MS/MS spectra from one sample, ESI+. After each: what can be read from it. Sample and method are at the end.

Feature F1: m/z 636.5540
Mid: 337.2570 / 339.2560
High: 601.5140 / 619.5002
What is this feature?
Best ion formula, uncertain: C39H74NO5+. Some main peaks are unassigned, so the spectrum may be mixed. RT = 1342 s

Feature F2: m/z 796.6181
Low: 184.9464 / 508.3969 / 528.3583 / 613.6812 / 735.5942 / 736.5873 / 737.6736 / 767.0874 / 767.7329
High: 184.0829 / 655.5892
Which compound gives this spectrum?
Best ion formula, uncertain: C46H87NO7P+. A better scan would help confirm this. RT = 1322 s

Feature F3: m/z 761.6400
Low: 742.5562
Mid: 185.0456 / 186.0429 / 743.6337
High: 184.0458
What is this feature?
Best ion formula, uncertain: C43H88N2O6P+. What was isolated is the M+2 isotope of that ion. RT = 1318 s

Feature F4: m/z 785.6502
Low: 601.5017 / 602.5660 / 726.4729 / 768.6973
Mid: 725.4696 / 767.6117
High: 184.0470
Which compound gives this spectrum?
Best ion formula, uncertain: C45H90N2O6P+. RT = 1312 s

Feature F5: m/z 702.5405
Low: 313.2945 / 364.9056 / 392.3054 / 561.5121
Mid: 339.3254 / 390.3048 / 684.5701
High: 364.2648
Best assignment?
Ion formula C39H77NO7P+; adduct and structure open. A better scan would help confirm this. RT = 1299 s

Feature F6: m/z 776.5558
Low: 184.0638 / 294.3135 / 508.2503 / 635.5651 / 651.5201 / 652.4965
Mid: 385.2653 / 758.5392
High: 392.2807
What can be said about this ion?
Ion formula C45H79NO7P+; adduct and structure open. A better scan would help confirm this. RT = 1288 s

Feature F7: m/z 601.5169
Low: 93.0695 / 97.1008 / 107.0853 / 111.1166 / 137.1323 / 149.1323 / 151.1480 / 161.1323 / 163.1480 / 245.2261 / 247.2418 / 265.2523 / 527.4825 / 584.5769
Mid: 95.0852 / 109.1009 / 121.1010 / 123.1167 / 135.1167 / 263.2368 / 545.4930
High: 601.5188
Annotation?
Best ion formula, uncertain: C39H69O4+. RT = 1343 s.
Assigned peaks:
- m/z 93.0695 C7H9+
- m/z 95.0852 C7H11+
- m/z 97.1008 C7H13+
- m/z 107.0853 C8H11+
- m/z 109.1009 C8H13+
- m/z 111.1166 C8H15+
- m/z 121.1010 C9H13+
- m/z 123.1167 C9H15+
- m/z 135.1167 C10H15+
- m/z 137.1323 C10H17+
- m/z 149.1323 C11H17+
- m/z 151.1480 C11H19+
- m/z 161.1323 C12H17+
- m/z 163.1480 C12H19+
- m/z 245.2261 C18H29+
- m/z 247.2418 C18H31+
- m/z 263.2368 C18H31O+
- m/z 265.2523 C18H33O+
- m/z 527.4825 C36H63O2+ (loss of C3H6O2)
- m/z 545.4930 C36H65O3+ (loss of C3H4O)
- m/z 601.5188 precursor

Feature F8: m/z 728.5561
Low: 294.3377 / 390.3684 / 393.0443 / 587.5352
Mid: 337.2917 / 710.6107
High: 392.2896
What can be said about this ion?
Probably PE 36:1, C41H80NO8P, as [M+H-H2O]+. RT = 1319 s.
Assigned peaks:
- m/z 392.2896 C24H40O4+•

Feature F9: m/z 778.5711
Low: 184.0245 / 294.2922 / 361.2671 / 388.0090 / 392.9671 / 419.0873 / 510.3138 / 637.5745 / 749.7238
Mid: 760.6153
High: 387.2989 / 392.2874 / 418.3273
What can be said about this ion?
Best ion formula, uncertain: C45H81NO7P+. A better scan would help confirm this. RT = 1314 s

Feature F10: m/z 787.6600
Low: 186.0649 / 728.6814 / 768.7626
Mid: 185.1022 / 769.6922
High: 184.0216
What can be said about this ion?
Best ion formula, uncertain: C45H90N2O6P+. What was isolated is the M+2 isotope of that ion. RT = 1313 s

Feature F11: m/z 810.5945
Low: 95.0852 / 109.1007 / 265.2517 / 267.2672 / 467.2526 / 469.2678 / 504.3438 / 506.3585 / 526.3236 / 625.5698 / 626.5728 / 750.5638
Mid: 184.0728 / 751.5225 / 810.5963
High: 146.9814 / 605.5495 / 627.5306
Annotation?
Ion formula C44H86NNaO8P+; adduct and structure open. A better scan would help confirm this. RT = 1320 s.
Assigned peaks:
- m/z 146.9814 C2H5NaO4P+
- m/z 467.2526 C23H41NaO6P+
- m/z 605.5495 C39H73O4+
- m/z 751.5225 C41H77NaO8P+ (loss of C3H9N)
- m/z 810.5963 precursor

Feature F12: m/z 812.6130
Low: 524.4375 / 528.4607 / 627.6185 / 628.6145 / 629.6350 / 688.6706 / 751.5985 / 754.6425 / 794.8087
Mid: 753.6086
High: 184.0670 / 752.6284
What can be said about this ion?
Best ion formula, uncertain: C46H87NO8P+. Some main peaks are unassigned, so the spectrum may be mixed. RT = 1310 s

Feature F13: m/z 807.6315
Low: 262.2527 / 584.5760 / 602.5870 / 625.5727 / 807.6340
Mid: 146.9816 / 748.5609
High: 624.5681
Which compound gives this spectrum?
Tentatively the lipid SM 40:2;O2 (C45H89N2O6P, [M+Na]+). RT = 1333 s.
Assigned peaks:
- m/z 146.9816 C2H5NaO4P+
- m/z 748.5609 C42H80NNaO6P+ (loss of C3H9N)
- m/z 807.6340 precursor

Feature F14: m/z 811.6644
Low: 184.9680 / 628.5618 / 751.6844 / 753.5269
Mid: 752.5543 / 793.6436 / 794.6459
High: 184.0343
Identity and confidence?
Best ion formula, uncertain: C47H92N2O6P+. A better scan would help confirm this. Some main peaks are unassigned, so the spectrum may be mixed. RT = 1322 s

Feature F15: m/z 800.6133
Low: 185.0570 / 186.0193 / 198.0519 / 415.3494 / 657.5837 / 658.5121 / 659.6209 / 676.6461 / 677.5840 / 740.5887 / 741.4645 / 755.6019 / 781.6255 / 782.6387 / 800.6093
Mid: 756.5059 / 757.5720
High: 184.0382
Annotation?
C45H87NO8P+; most likely C45H86NO8P as [M+H]+. No structure assigned. Likely class: Glycerophospholipids. A better scan would help confirm this. RT = 1291 s.
Assigned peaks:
- m/z 184.0382 C11H6NO2+
- m/z 757.5720 C43H82O8P+ (loss of C2H5N)
- m/z 800.6093 precursor

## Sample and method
Species: Homo sapiens
Instrument: LTQ Velos ETD
Material: blood plasma
Clinical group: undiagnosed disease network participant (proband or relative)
Method: LC-MS/MS lipidomics, positive mode
Study: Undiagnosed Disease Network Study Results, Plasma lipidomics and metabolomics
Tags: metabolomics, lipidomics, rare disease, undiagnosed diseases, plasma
